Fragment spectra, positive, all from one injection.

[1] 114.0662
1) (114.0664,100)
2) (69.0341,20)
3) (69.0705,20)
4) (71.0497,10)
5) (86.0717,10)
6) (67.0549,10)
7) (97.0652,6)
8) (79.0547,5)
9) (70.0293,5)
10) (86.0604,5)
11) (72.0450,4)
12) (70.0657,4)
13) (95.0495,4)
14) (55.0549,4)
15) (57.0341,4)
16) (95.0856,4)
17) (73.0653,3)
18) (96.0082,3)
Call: Ion C4H8N3O+, likely [M+H]+ of C4H7N3O; structure open. Elutes at 1 s.

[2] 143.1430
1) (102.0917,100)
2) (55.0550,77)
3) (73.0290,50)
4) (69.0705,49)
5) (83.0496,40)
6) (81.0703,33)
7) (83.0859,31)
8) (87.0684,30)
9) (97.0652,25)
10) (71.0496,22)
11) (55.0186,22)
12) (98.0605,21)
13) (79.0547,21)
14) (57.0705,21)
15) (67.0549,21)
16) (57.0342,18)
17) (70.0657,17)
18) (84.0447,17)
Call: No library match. Formula: undetermined. By mass alone: 83.0859 C6H11+, 69.0705 C5H9+, 55.0550 C4H7+. Elutes at 2 s.

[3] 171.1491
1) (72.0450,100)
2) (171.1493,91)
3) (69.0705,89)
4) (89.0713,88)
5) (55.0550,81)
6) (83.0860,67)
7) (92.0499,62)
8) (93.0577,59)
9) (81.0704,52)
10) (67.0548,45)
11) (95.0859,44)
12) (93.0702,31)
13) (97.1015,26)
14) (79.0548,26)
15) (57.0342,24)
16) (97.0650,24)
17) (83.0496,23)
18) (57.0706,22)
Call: Ion formula probably C9H19N2O+. Elutes at 3 s.

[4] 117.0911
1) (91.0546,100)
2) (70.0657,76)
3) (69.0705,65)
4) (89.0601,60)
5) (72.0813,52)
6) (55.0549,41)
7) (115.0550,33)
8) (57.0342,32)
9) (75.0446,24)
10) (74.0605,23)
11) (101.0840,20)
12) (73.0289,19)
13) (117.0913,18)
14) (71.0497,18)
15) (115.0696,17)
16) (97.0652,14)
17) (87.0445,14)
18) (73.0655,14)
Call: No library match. Formula: undetermined. Losses from the precursor: C2H4 to 89.0601, C3H6 to 75.0446, C2H6O to 71.0497. By mass alone: 89.0601 C4H9O2+, 70.0657 C4H8N+, 69.0705 C5H9+. Commonly read as 89.0601 (polyethylene glycol unit), 70.0657 (proline immonium), though other structures fit. Elutes at 3 s.

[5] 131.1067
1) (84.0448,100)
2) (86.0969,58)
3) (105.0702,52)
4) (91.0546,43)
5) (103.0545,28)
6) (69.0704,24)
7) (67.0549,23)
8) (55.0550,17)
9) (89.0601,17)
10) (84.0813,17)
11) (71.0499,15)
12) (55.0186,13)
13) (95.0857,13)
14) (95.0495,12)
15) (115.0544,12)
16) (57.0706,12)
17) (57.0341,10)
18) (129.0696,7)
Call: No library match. Formula: undetermined. Losses from the precursor: 2 H2O to 95.0857, C3H6 to 89.0601. By mass alone: 86.0969 C5H12N+, 69.0704 C5H9+, 55.0550 C4H7+. Commonly read as 86.0969 (leucine or isoleucine immonium), though other structures fit. Elutes at 5 s.

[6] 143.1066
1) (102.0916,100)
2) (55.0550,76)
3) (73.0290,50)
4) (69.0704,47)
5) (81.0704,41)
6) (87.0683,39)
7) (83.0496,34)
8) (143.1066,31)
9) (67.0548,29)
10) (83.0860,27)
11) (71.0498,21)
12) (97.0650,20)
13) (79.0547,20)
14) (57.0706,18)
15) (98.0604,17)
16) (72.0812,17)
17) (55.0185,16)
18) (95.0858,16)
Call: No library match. Formula: undetermined. Losses from the precursor: C2H6O to 97.0650, C2H4O2 to 83.0860. By mass alone: 102.0916 C5H12NO+, 73.0290 C3H5O2+, 55.0550 C4H7+. Elutes at 5 s.

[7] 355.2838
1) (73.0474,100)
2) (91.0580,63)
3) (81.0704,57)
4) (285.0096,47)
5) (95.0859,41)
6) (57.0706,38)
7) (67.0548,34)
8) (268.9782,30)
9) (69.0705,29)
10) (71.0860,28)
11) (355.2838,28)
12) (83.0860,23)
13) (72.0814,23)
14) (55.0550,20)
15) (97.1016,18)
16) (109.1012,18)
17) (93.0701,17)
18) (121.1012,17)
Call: Ion C21H39O4+, likely [M+H]+ of C21H38O4; structure open. Elutes at 6 s.

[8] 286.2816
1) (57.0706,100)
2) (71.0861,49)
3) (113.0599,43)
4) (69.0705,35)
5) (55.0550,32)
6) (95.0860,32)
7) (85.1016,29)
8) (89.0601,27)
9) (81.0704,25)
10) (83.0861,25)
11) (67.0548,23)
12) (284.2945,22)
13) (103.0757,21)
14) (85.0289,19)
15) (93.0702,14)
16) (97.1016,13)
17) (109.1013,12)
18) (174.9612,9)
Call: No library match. Formula: undetermined. By mass alone: 71.0861 C5H11+, 69.0705 C5H9+, 57.0706 C4H9+. Elutes at 7 s.

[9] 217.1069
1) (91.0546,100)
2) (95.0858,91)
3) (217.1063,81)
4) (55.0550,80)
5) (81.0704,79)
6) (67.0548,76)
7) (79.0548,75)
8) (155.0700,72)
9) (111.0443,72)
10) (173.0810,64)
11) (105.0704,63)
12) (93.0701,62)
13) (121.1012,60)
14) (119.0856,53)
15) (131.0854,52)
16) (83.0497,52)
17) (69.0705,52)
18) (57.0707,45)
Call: [M+H]+ of C10H16O5; a weak lead is Lactone G (AA-DEG), O=C1CCCCC(=O)OCCOCCO1 or something close to it. A better scan would help confirm this. Elutes at 7 s.
Candidates, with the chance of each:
Lactone G (AA-DEG), O=C1CCCCC(=O)OCCOCCO1 as [M+H]+: 25%
bis(2-hydroxyethyl) hexanedioate, O=C(CCCCC(=O)OCCO)OCCO as [M+H-H2O]+: 11%
not listed: 64%

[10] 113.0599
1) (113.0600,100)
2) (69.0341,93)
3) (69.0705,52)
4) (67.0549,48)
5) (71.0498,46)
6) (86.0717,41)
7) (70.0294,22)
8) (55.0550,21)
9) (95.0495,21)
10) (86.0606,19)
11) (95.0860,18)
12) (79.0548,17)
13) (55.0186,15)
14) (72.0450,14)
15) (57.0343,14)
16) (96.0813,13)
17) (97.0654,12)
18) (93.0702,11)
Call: Ion formula probably C6H9O2+. Elutes at 7 s.

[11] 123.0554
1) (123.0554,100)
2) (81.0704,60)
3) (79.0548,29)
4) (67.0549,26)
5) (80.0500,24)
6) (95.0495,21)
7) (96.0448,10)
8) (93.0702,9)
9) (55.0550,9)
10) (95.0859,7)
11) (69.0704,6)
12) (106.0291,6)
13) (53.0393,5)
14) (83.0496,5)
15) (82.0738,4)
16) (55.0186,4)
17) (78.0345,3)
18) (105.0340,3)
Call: Composition C6H7N2O+; not identified further. Elutes at 8 s.

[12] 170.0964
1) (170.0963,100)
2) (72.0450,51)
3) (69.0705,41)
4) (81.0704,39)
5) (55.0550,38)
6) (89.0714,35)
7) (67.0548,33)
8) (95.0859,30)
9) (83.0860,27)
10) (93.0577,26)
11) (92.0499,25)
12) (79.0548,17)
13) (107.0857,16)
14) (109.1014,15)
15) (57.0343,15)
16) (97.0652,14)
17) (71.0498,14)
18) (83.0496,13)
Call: Composition C12H12N+; not identified further. Elutes at 9 s.

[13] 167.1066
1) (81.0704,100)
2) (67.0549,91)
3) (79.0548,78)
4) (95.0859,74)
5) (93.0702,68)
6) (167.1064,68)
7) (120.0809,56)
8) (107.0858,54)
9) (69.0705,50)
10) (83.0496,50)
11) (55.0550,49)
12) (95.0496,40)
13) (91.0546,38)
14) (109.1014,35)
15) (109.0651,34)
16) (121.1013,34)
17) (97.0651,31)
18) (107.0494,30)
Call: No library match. Formula: undetermined. Losses from the precursor: CH2O2 to 121.1013, C2H4O2 to 107.0858. By mass alone: 81.0704 C6H9+, 79.0548 C6H7+, 67.0549 C5H7+. Elutes at 10 s.

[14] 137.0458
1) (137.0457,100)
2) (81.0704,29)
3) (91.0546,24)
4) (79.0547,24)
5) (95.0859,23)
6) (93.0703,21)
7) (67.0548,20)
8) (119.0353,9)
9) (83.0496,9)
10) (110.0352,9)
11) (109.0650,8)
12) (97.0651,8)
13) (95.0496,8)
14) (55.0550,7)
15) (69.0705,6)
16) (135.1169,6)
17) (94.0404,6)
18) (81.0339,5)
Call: Composition C5H5N4O+; not identified further. Some main peaks are unassigned, so the spectrum may be mixed. Elutes at 10 s.

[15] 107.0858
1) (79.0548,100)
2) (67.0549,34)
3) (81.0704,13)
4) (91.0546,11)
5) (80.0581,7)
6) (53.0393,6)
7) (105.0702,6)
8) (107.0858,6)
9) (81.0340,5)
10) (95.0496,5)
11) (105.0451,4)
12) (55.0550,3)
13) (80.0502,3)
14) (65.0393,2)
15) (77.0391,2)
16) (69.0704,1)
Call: Ion formula probably C8H11+. Elutes at 10 s.

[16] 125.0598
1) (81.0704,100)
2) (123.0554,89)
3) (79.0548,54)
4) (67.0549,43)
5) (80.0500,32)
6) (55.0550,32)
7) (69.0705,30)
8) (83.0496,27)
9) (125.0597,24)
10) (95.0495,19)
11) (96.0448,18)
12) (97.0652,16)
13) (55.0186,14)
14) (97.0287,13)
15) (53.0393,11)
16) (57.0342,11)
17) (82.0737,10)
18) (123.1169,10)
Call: Ion C7H9O2+, likely [M+H]+ of C7H8O2; structure open. Elutes at 11 s.
Candidates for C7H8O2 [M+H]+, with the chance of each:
Gastrodigenin, OCc1ccc(O)cc1: 8%
Methylhydroquinone, Cc1cc(O)ccc1O: 7%
3-hydroxybenzyl alcohol, OCc1cccc(O)c1: 4%
Salicyl alcohol, OCc1ccccc1O: 3%
not listed: 78%

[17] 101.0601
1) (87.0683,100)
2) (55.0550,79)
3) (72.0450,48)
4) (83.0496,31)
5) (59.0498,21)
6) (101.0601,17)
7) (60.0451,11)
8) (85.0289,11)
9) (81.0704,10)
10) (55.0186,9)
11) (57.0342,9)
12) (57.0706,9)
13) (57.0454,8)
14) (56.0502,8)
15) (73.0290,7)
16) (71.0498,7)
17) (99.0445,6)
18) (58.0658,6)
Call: Composition C5H9O2+; not identified further. A better scan would help confirm this. Elutes at 11 s.

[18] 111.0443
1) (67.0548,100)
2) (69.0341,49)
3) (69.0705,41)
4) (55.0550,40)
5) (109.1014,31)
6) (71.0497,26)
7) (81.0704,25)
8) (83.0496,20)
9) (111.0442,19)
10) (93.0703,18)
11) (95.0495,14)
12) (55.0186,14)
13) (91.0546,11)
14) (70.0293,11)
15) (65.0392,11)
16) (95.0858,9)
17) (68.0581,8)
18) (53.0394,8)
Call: Ion C6H7O2+, likely [M+H]+ of C6H6O2; structure open. Elutes at 12 s.
Candidates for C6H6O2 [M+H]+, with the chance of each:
Hydroquinone, Oc1ccc(O)cc1: 8%
Catechol, Oc1ccccc1O: 5%
Resorcinol, Oc1cccc(O)c1: 4%
not listed: 83%

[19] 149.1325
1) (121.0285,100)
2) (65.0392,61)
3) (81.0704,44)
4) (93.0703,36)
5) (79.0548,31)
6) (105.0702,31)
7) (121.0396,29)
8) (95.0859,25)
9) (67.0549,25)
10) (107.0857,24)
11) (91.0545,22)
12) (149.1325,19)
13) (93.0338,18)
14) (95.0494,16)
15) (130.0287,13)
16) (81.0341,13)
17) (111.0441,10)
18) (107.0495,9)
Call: Composition C11H17+; not identified further. Elutes at 12 s.

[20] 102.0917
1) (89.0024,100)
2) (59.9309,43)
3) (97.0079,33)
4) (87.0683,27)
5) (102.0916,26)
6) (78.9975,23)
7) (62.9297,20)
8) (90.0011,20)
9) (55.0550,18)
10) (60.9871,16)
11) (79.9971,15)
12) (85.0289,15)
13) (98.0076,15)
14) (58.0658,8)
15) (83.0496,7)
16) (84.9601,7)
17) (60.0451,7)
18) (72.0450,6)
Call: Ion formula probably C5H12NO+. Possibly formed in the source. Some main peaks are unassigned, so the spectrum may be mixed. Elutes at 13 s.

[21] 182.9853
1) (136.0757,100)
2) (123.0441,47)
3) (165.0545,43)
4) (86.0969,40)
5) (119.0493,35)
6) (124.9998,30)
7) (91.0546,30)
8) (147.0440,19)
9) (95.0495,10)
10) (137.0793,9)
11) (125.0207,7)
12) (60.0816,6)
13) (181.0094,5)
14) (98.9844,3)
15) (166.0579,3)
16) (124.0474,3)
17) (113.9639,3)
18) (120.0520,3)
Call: Likely iron adduct ion: FeC5H7N2O2+. A better scan would help confirm this. Elutes at 14 s.

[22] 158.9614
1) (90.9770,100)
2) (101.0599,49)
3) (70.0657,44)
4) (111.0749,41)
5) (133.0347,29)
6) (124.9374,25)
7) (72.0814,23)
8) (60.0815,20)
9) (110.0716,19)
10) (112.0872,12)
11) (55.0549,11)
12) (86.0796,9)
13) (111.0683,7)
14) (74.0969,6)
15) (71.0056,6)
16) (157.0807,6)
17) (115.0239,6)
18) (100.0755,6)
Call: Likely iron adduct ion: FeC3H5NO3+. A better scan would help confirm this. Elutes at 14 s.

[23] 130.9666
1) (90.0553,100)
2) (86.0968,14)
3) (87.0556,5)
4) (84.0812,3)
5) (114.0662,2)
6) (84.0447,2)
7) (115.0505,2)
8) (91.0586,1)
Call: Likely iron adduct ion: FeC2H5NO2+. A better scan would help confirm this. Elutes at 14 s.

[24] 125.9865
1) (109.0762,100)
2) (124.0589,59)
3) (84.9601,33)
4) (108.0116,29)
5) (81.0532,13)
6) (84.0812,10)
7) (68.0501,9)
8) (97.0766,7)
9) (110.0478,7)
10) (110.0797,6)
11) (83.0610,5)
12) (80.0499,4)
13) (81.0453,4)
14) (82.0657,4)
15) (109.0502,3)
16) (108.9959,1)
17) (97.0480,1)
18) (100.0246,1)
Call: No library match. Formula: undetermined. Elutes at 15 s.

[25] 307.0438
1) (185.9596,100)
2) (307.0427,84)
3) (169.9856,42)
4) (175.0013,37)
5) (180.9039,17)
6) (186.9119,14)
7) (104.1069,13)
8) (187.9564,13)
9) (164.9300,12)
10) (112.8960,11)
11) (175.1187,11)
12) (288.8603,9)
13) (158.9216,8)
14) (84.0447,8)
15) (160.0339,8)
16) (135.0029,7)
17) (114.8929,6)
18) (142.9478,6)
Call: Reads as inorganic or metal-containing ion. Elutes at 16 s.

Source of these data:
Species: Mus musculus
MS platform: Q Exactive
Run details: latitude and longitude as deposited: 35.19 N, 97.44 W; extract: methanol-water (1:1); treatment: carnitine; material: heart slices; method: C8 column, positive mode, Q Exactive
Project: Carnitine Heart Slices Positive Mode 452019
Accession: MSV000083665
